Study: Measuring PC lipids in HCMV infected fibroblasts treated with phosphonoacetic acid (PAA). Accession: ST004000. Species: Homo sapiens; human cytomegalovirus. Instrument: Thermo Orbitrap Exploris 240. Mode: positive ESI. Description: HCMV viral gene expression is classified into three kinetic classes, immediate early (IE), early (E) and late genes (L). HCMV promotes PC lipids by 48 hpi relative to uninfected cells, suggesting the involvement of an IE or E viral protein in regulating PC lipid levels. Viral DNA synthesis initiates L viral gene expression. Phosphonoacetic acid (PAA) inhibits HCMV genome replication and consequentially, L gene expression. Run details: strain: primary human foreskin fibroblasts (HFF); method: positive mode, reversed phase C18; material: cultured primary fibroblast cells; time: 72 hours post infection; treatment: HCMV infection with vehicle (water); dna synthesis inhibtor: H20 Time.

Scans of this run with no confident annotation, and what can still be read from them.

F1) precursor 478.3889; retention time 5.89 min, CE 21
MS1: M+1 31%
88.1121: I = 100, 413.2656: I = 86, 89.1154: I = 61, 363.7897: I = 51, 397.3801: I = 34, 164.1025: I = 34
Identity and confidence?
Ion formula probably C29H52NO4+. Some main peaks are unassigned, so the spectrum may be mixed.

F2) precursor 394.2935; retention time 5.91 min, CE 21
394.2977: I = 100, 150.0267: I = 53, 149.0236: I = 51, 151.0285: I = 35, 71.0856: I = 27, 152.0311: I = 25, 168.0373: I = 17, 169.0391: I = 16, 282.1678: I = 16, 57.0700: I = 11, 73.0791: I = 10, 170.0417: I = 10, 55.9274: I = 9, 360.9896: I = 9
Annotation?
Formula: undetermined. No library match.

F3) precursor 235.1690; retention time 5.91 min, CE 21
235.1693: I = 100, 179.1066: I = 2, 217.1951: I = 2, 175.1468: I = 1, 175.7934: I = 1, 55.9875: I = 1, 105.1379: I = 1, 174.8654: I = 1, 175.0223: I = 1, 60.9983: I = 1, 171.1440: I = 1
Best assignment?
Losses from the precursor: C4H8 to 179.1066, C2H4O2 to 175.1468. Ion formula probably C15H23O2+.

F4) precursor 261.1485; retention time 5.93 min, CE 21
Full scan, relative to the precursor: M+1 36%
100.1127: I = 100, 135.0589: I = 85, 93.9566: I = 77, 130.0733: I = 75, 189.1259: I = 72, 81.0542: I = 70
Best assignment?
Ion formula probably C16H21O3+. This scan alone may not settle the call. Some main peaks are unassigned, so the spectrum may be mixed.

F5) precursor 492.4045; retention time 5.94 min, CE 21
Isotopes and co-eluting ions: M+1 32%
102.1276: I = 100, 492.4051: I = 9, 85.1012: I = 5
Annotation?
Main product ions: 102.1276 C6H16N+, 85.1012 C6H13+. Ion formula probably C30H54NO4+. Estimated probability 0.51.

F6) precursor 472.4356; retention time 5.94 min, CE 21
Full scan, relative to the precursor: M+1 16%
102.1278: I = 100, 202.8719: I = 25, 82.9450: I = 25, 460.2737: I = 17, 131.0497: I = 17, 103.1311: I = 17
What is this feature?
Ranked ion formulas (unconfirmed): C28H58NO4+, score 0.13. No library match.

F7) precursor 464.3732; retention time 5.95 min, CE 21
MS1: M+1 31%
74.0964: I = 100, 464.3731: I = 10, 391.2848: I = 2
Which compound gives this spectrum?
Ion formula probably C28H50NO4+. Estimated probability 0.78.

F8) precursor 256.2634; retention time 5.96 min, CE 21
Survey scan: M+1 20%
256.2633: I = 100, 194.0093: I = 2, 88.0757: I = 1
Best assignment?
Ion formula C16H34NO+; adduct and structure open. Possibly formed in the source.

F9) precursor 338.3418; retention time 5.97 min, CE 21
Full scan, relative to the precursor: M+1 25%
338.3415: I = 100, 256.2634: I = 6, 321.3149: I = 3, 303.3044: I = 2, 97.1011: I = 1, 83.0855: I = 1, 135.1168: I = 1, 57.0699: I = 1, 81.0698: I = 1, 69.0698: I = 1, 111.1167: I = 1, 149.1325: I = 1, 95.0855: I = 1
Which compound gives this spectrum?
Losses from the precursor: NH3 to 321.3149, H2O + NH3 to 303.3044. Main product ions: 321.3149 C22H41O+, 303.3044 C22H39+, 256.2634 C16H34NO+. Likely formula C22H43NO ([M+H]+, ion C22H44NO+). Estimated probability 0.92.

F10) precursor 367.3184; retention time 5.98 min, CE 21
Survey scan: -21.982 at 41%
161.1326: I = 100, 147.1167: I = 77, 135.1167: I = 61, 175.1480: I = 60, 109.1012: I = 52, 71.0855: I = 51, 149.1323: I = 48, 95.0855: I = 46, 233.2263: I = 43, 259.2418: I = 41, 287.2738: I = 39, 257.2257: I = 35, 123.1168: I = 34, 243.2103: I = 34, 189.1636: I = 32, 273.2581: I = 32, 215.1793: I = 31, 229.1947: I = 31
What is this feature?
Ion formula C21H44NaO3+; adduct and structure open. This ion alone may not settle the call.

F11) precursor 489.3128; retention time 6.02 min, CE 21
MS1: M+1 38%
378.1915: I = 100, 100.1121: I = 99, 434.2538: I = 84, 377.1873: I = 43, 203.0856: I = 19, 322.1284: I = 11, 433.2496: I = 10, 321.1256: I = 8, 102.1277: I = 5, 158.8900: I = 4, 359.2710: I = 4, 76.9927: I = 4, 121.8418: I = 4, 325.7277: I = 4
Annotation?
Losses from the precursor: C4H8 to 433.2496. Ion formula C29H46O4P+; adduct and structure open. This scan alone may not settle the call. Some main peaks are unassigned, so the spectrum may be mixed.

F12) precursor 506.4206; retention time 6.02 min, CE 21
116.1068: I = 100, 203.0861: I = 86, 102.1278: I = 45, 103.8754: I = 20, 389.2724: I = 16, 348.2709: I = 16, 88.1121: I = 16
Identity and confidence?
Ion formula probably C31H56NO4+. This scan alone may not settle the call. Estimated probability 0.72.

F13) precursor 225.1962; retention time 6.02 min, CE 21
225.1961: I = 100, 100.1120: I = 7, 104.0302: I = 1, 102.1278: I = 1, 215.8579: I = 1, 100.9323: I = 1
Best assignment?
Fragments: 102.1278 C6H16N+, 100.1120 C6H14N+. Likely formula C13H24N2O ([M+H]+, ion C13H25N2O+). Estimated probability 0.83.
Possible structures for C13H24N2O [M+H]+ (probability): Dicyclohexylurea, O=C(NC1CCCCC1)NC1CCCCC1 0.39; none of these 0.61

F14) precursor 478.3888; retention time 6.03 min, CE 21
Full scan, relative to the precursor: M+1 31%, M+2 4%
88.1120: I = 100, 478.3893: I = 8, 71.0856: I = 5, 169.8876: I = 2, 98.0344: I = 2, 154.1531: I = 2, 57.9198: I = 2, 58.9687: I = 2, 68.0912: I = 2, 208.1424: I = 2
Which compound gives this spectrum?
Fragment formulas: 88.1120 C5H14N+, 71.0856 C5H11+. Ion formula probably C29H52NO4+. Likely class: Steroids and steroid derivatives. Estimated probability 0.74.

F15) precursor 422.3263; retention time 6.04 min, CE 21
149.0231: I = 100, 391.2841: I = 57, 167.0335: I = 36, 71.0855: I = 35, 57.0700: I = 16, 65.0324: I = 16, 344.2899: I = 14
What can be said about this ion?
Losses from the precursor: CH5N to 391.2841. Fragments: 391.2841 C24H39O4+, 149.0231 C8H5O3+. Likely formula C25H40O4 ([M+NH4]+, ion C25H44NO4+). Likely class: Benzene and substituted derivatives. Estimated probability 0.76.

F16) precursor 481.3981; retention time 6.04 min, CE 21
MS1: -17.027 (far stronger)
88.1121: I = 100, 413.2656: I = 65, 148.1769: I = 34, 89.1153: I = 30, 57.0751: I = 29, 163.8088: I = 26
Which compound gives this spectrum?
Ion formula probably C28H53N2O4+. This ion alone may not settle the call. Some main peaks are unassigned, so the spectrum may be mixed.

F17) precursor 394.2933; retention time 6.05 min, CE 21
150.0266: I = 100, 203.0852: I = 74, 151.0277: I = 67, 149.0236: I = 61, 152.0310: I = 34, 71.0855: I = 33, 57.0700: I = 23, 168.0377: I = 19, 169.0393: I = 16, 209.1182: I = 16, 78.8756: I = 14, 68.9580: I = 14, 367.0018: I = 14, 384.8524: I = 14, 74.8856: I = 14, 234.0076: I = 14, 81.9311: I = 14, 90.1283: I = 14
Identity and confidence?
Formula: undetermined. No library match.

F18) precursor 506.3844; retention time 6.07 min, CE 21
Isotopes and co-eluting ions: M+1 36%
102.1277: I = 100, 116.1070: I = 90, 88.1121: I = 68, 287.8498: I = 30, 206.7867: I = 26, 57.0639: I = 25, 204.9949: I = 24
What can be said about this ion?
Assigned ions: 116.1070 C6H14NO+, 102.1277 C6H16N+. Ion formula probably C30H52NO5+. Estimated probability 0.81.

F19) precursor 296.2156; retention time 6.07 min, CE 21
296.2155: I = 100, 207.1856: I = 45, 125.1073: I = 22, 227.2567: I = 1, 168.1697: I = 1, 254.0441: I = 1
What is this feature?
Ranked ion formulas (unconfirmed): C16H30N3S+, score 0.72. Top candidate: [M+H]+ of C16H29N3S. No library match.

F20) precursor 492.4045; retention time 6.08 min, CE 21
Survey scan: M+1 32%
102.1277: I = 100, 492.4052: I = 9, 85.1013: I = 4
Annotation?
Main product ions: 102.1277 C6H16N+, 85.1013 C6H13+. Ion formula probably C30H54NO4+. Estimated probability 0.51.

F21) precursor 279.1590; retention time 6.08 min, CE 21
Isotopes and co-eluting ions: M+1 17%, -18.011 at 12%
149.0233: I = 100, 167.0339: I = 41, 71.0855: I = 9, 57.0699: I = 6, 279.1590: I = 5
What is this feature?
Fragment formulas: 167.0339 C8H7O4+, 149.0233 C8H5O3+, 71.0855 C5H11+, 57.0699 C4H9+. [M+H]+ of C16H22O4; best candidate, uncertain: MEHP, CCCCC(CC)COC(=O)c1ccccc1C(=O)O. Likely class: Benzene and substituted derivatives. Estimated probability 0.67.
Possible structures for C16H22O4 [M+H]+ (probability): MEHP, CCCCC(CC)COC(=O)c1ccccc1C(=O)O 0.67; Octyl hydrogen phthalate, CCCCCCCCOC(=O)c1ccccc1C(=O)O 0.04; none of these 0.29

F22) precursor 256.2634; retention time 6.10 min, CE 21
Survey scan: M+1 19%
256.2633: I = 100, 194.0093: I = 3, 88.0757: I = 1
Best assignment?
Ion formula C16H34NO+; adduct and structure open. This scan alone may not settle the call.

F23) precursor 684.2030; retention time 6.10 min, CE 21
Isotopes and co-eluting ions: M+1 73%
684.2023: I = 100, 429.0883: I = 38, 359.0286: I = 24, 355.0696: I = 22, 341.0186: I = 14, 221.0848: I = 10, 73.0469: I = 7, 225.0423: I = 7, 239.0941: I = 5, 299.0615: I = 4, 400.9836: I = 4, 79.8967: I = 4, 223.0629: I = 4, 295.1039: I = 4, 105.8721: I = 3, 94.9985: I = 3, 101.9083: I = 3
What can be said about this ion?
Reads as siloxane background ion. Estimated probability 0.95.

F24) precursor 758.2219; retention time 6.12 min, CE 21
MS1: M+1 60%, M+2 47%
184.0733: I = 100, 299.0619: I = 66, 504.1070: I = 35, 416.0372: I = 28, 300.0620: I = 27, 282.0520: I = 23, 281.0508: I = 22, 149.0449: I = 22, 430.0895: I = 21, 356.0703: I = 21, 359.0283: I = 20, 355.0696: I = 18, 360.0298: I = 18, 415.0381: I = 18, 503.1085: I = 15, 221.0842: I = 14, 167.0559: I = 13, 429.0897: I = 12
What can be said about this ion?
Formula: undetermined. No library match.

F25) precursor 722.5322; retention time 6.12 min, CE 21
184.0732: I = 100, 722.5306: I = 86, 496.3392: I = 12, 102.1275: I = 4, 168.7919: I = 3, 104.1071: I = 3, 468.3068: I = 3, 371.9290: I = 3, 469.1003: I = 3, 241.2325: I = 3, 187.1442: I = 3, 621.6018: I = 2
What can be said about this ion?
Main product ions: 496.3392 C24H51NO7P+, 184.0732 C5H15NO4P+. Probably PS O-32:0, C38H76NO9P, as [M+H]+. Estimated probability 0.87.
